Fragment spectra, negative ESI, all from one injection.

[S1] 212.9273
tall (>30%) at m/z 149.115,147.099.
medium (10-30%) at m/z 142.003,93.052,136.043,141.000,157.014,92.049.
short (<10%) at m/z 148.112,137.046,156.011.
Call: Unknown. The spectrum may be mixed. Eluted at 385 s. CE 30.

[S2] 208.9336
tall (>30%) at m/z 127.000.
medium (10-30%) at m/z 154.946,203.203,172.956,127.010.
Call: Likely inorganic or metal-containing ion. This scan alone may not settle the call. Eluted at 385 s. CE 30.

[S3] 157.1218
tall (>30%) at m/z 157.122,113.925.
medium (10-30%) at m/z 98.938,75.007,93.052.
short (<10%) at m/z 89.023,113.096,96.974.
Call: No annotation. Eluted at 385 s. CE 30.

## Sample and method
Organism or sample type: Homo sapiens
MS platform: Thermo Q Exactive Plus Orbitrap
Method: CSH, negative mode
Material: jejunum lumen supernatant
Time: time point 1
Sample metadata: factor: Time point 1
Dataset: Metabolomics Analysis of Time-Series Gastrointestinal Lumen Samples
